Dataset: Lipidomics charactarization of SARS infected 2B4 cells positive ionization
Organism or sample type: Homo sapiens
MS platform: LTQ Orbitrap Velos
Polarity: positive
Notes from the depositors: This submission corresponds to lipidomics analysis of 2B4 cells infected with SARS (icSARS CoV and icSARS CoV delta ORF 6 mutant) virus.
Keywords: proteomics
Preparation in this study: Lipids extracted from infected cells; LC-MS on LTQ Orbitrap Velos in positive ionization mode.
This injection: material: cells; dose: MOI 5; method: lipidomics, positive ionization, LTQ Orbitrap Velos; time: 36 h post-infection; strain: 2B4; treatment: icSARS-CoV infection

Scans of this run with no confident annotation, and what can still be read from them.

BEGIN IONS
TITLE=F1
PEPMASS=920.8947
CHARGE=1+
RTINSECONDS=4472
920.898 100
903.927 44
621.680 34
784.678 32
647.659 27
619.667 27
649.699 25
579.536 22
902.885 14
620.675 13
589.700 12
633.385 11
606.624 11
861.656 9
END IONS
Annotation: Best ion formula, uncertain: C59H118NO5+. A better scan would help confirm this.

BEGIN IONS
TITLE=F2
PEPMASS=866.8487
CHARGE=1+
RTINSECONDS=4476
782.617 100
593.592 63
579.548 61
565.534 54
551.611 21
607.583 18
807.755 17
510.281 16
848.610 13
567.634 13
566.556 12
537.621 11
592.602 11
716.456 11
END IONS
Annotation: Best ion formula, uncertain: C55H112NO5+. Much of the strong signal is not assigned to this ion.

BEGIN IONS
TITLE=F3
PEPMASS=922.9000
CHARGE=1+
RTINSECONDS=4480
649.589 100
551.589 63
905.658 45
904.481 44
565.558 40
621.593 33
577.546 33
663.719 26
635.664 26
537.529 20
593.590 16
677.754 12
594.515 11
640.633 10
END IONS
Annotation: Best ion formula, uncertain: C59H118NO5+. What was isolated is the M+2 isotope of that ion.

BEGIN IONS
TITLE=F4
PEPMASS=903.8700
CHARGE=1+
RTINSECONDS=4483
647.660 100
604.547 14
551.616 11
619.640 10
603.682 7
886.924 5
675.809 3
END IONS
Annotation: Best ion formula, uncertain: C59H115O5+. This ion alone may not settle the call.

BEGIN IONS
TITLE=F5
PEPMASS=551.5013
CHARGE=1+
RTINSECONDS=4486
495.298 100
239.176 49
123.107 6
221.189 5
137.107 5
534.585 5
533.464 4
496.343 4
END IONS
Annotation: Composition C35H67O4+; not identified further. A better scan would help confirm this.

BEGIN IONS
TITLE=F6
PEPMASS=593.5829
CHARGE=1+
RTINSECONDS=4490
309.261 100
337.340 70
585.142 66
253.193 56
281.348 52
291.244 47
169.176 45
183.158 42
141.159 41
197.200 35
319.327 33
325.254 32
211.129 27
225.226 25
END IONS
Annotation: Best ion formula, uncertain: C39H77O3+. A better scan would help confirm this. Much of the strong signal is not assigned to this ion.

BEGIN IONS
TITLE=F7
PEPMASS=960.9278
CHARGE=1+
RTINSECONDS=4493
661.672 100
687.652 42 C45H85NO3+•
577.587 36 C39H77O2+
943.919 28
605.615 21
603.679 14 C43H87+
633.649 10
689.798 9
659.653 7
579.337 6
662.611 5
899.648 5
575.677 4
660.847 4
END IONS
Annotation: Best ion formula, uncertain: C62H122NO5+.

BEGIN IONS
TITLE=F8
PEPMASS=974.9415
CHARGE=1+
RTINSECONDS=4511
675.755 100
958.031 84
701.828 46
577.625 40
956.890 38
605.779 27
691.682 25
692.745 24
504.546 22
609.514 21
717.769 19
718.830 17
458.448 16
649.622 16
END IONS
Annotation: Best ion formula, uncertain: C63H124NO5+.

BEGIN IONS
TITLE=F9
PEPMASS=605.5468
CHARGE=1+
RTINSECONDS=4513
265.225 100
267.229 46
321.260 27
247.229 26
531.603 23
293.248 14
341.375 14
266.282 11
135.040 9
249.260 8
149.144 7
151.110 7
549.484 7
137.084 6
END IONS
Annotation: Composition C39H73O4+; not identified further. A better scan would help confirm this.

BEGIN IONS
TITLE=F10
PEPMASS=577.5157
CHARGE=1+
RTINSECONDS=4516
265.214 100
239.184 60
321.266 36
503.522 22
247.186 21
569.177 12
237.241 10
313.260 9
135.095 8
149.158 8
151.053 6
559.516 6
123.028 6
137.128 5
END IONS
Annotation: Best ion formula, uncertain: C37H69O4+.

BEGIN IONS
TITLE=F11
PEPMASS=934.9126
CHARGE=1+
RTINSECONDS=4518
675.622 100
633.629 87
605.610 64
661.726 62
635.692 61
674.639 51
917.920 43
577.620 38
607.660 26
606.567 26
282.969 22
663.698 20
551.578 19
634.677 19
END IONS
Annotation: Best ion formula, uncertain: C60H120NO5+. A better scan would help confirm this.

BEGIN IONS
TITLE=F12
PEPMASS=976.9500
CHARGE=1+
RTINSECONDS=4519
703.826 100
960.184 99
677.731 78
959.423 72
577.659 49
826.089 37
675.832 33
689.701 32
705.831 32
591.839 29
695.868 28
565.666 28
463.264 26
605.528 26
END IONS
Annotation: Best ion formula, uncertain: C63H124NO5+. What was isolated is the M+2 isotope of that ion.

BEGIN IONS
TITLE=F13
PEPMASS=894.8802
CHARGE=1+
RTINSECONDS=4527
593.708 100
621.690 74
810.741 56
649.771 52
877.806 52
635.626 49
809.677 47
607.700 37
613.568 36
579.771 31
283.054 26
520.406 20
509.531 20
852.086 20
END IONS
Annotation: Best ion formula, uncertain: C57H116NO5+.

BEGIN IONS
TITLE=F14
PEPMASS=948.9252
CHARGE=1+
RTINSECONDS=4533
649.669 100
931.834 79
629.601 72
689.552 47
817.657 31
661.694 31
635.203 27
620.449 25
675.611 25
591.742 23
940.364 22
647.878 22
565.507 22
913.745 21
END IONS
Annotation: Best ion formula, uncertain: C61H122NO5+. A better scan would help confirm this.

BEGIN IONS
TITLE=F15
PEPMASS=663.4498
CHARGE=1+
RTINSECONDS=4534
495.263 100 C30H40O4P+
439.201 61 C26H32O4P+
551.326 18 C34H48O4P+
383.139 17 C22H24O4P+
95.085 3
END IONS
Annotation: Likely Tris(2,4-di-tert-butylphenyl)phosphate, CC(C)(C)c1ccc(OP(=O)(Oc2ccc(C(C)(C)C)cc2C(C)(C)C)Oc2ccc(C(C)(C)C)cc2C(C)(C)C)c(C(C)(C)C)c1 or a close isomer (C42H63O4P, [M+H]+). Likely class: Organic phosphoric acids and derivatives.
Structure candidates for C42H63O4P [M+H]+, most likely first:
  0.43 Tris(2,4-di-tert-butylphenyl)phosphate, CC(C)(C)c1ccc(OP(=O)(Oc2ccc(C(C)(C)C)cc2C(C)(C)C)Oc2ccc(C(C)(C)C)cc2C(C)(C)C)c(C(C)(C)C)c1
  0.03 tris(3,5-ditert-butylphenyl) phosphate, CC(C)(C)c1cc(OP(=O)(Oc2cc(C(C)(C)C)cc(C(C)(C)C)c2)Oc2cc(C(C)(C)C)cc(C(C)(C)C)c2)cc(C(C)(C)C)c1
  0.54 not listed

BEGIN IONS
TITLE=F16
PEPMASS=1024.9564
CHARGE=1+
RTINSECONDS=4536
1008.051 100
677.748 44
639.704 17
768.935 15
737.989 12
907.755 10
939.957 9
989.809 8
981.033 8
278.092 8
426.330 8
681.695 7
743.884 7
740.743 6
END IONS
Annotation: Best ion formula, uncertain: C67H126NO5+. A better scan would help confirm this.

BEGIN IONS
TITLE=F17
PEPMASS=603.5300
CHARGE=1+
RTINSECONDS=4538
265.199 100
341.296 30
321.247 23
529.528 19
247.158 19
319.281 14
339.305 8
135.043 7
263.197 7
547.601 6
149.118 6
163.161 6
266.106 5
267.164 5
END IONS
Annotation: Composition C39H71O4+; not identified further. A better scan would help confirm this. Much of the strong signal is not assigned to this ion.

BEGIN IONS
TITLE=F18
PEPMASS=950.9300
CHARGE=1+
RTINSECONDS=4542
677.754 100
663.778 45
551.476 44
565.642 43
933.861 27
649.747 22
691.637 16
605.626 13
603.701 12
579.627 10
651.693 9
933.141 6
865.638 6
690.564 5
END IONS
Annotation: Best ion formula, uncertain: C61H122NO5+. What was isolated is the M+2 isotope of that ion.

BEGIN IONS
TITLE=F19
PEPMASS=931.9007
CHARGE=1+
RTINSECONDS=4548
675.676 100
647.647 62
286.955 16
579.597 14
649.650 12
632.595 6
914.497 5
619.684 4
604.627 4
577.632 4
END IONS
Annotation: Best ion formula, uncertain: C61H119O5+. A better scan would help confirm this. Much of the strong signal is not assigned to this ion.

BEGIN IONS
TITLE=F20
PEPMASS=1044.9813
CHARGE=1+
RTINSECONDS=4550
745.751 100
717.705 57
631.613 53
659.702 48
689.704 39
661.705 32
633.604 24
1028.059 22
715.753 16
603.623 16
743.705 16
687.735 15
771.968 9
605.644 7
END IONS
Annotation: Best ion formula, uncertain: C67H130NO6+. A better scan would help confirm this.

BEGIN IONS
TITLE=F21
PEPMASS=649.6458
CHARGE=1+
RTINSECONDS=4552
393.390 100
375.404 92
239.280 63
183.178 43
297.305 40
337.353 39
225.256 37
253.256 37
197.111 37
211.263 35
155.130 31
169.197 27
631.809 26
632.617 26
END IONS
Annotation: Best ion formula, uncertain: C43H85O3+. A better scan would help confirm this. Much of the strong signal is not assigned to this ion.

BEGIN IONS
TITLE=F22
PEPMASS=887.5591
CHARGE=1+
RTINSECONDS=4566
627.563 100 C40H76NaO3+
282.949 52
605.654 27
645.673 9
869.651 4
341.323 3
END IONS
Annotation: Likely formula C45H85O13P ([M+Na]+, ion C45H85NaO13P+). A better scan would help confirm this.

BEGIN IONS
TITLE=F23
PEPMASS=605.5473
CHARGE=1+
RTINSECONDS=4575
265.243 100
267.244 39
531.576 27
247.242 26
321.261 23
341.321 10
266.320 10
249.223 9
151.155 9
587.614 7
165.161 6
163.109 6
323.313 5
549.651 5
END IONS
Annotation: Best ion formula, uncertain: C39H73O4+.

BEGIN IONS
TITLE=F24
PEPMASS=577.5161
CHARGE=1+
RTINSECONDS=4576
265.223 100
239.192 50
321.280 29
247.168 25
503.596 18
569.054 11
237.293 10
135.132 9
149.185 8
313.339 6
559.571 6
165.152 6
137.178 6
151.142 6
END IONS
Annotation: Best ion formula, uncertain: C37H69O4+. A better scan would help confirm this.

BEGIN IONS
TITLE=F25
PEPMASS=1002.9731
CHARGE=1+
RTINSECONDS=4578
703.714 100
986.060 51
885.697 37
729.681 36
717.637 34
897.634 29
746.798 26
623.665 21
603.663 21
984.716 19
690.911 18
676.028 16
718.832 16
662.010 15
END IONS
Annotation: Best ion formula, uncertain: C65H128NO5+. A better scan would help confirm this.

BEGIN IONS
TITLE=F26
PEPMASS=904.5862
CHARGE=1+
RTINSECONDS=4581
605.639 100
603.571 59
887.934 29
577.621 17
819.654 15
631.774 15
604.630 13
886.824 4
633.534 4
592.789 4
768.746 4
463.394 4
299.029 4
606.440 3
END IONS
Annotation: Best ion formula, uncertain: C47H87NO13P+.

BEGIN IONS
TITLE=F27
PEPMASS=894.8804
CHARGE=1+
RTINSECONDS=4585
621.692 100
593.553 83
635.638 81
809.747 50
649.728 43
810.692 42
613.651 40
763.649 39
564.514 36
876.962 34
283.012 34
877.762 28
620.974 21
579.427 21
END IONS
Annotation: Best ion formula, uncertain: C57H116NO5+. A better scan would help confirm this.

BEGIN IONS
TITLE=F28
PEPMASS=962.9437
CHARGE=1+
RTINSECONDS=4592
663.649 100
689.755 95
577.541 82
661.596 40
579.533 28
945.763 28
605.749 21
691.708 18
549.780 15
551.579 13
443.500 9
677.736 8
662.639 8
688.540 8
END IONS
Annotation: Best ion formula, uncertain: C62H124NO5+. A better scan would help confirm this.

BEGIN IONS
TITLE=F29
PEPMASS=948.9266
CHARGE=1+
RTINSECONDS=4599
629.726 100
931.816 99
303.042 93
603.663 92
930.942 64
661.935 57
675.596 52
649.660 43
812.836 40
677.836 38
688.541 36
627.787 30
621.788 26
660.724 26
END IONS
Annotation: Best ion formula, uncertain: C61H122NO5+. A better scan would help confirm this.
